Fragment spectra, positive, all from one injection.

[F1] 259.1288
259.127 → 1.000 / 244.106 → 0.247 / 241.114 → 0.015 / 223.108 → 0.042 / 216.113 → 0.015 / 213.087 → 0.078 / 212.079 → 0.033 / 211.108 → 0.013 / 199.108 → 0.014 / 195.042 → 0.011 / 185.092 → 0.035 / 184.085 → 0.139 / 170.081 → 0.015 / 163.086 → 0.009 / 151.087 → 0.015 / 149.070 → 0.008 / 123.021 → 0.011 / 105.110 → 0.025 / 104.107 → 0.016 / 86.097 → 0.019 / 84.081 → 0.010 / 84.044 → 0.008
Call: By mass alone: 170.081 C8H12NO3+, 151.087 C8H11N2O+, 104.107 C5H14NO+, 86.097 C5H12N+. Retention time: 39 s.

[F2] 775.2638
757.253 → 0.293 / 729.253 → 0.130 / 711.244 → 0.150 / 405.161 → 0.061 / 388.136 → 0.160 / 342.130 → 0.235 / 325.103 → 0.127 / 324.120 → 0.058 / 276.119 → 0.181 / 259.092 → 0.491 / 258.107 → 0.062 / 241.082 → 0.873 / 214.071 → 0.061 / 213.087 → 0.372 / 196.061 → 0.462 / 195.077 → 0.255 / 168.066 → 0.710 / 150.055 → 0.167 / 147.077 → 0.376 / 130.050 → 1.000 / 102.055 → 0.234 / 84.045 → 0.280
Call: By mass alone: 168.066 C8H10NO3+, 147.077 C5H11N2O3+, 130.050 C5H8NO3+, 102.055 C4H8NO2+, 84.045 C4H6NO+. Commonly read as 84.045 (glutamate or glutamine fragment), though other structures fit. Retention time: 63 s.

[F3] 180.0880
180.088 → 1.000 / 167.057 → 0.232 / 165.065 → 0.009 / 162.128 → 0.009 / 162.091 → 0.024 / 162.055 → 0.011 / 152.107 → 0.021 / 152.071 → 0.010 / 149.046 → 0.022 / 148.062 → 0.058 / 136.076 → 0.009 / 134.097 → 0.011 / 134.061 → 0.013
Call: Likely siloxane background ion. Retention time: 125 s.

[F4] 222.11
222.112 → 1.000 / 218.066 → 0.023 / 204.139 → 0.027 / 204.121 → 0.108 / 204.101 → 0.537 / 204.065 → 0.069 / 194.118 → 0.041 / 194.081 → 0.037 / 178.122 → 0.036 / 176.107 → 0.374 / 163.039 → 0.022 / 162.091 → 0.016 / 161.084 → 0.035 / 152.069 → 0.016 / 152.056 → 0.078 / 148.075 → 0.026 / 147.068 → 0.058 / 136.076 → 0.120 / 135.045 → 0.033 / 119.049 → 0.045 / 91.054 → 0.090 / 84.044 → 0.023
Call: Unknown. Retention time: 144 s.

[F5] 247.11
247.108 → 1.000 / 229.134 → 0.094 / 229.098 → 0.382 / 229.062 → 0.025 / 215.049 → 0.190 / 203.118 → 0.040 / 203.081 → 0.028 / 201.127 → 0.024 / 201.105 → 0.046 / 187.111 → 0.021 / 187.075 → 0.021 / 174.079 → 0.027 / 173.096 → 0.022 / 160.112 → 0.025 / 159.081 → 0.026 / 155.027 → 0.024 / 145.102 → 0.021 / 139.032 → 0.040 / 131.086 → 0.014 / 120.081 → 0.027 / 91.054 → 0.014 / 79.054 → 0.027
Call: By mass alone: 79.054 C6H7+. Retention time: 145 s.

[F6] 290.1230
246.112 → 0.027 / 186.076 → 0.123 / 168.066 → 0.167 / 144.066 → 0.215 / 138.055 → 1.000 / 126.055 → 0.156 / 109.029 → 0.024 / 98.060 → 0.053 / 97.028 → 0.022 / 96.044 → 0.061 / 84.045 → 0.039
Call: By mass alone: 168.066 C8H10NO3+, 144.066 C6H10NO3+, 138.055 C7H8NO2+, 126.055 C6H8NO2+, 98.060 C5H8NO+, 96.044 C5H6NO+. Retention time: 155 s.

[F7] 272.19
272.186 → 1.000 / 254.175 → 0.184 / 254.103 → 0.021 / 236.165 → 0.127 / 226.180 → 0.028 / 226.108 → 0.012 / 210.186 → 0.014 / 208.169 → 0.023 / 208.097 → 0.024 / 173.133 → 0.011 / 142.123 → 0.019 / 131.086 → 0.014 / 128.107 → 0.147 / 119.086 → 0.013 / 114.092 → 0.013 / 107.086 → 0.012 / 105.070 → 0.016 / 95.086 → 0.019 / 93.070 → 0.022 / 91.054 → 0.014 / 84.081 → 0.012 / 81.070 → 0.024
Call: By mass alone: 107.086 C8H11+, 95.086 C7H11+, 93.070 C7H9+, 84.081 C5H10N+, 81.070 C6H9+. Retention time: 173 s.

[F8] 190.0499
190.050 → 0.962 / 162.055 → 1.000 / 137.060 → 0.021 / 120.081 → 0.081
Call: No annotation. Retention time: 175 s.

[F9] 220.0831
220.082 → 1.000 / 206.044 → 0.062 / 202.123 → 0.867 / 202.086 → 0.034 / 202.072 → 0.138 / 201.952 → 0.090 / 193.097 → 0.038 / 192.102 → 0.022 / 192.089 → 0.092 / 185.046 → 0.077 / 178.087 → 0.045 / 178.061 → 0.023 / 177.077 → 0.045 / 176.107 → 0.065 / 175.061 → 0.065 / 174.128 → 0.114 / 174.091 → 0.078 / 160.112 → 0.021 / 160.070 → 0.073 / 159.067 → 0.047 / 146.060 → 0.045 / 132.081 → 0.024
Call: By mass alone: 159.067 C8H7N4+. Retention time: 194 s.

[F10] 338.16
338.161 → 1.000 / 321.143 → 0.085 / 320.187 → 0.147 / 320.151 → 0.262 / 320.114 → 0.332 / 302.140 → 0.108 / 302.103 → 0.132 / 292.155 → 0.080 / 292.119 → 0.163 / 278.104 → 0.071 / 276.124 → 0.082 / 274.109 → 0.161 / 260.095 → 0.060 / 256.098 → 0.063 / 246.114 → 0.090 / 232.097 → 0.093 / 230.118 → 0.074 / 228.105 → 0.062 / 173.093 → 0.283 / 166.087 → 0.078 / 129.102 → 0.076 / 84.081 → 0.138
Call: By mass alone: 173.093 C7H13N2O3+, 166.087 C9H12NO2+, 129.102 C6H13N2O+, 84.081 C5H10N+. Commonly read as 84.081 (lysine or pipecolate immonium), though other structures fit. Retention time: 198 s.

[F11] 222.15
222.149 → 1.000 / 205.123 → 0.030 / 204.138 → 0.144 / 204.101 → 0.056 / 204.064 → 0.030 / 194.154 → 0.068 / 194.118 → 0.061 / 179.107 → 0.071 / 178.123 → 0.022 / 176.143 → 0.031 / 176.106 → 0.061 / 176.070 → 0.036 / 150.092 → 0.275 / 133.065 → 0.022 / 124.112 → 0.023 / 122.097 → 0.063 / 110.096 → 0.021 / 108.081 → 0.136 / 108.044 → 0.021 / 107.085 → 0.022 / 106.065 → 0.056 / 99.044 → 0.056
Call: By mass alone: 150.092 C9H12NO+, 124.112 C8H14N+, 122.097 C8H12N+, 110.096 C7H12N+, 108.081 C7H10N+, 108.044 C6H6NO+, 107.085 C8H11+, 106.065 C7H8N+, 99.044 C5H7O2+. Retention time: 212 s.

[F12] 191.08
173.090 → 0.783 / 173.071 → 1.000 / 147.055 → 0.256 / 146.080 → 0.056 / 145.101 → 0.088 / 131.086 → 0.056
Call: No confident match or formula. Retention time: 215 s.

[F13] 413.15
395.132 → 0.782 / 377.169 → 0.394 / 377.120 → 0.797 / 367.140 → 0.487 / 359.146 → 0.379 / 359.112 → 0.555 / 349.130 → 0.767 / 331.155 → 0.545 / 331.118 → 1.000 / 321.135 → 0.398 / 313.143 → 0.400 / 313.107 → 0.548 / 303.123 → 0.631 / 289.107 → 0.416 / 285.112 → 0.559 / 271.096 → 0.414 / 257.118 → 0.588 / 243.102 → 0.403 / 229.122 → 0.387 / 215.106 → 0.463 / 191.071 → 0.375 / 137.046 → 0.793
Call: Reads as calcium adduct ion (CaC13H31N3O7S+). Retention time: 241 s.

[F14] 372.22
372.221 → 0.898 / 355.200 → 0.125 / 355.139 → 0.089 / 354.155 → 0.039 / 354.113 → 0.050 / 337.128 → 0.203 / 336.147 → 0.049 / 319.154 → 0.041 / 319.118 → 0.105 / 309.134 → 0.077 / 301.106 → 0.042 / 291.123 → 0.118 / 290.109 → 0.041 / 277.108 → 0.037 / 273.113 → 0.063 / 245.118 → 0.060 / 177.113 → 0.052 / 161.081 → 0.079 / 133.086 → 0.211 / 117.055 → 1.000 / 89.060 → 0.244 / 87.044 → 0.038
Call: By mass alone: 161.081 C7H13O4+, 117.055 C5H9O3+, 89.060 C4H9O2+. Commonly read as 89.060 (polyethylene glycol unit), though other structures fit. Retention time: 243 s.

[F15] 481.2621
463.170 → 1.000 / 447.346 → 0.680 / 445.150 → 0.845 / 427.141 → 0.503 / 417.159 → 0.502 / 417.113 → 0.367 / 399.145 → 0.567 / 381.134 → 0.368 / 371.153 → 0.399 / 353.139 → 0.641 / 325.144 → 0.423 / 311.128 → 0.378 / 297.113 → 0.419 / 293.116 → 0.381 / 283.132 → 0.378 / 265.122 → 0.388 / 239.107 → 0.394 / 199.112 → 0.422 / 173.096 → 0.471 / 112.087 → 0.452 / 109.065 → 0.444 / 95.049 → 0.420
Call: By mass alone: 112.087 C5H10N3+, 109.065 C7H9O+, 95.049 C6H7O+. Retention time: 244 s.

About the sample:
Source given for the study: environmental samples
Instrument: Q Exactive
Preparation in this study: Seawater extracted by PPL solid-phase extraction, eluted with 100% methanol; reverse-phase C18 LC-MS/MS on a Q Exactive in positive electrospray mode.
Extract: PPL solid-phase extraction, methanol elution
Latitude and longitude as deposited: 34.85 N, 121.43 W
Material: seawater dissolved organic matter
Method: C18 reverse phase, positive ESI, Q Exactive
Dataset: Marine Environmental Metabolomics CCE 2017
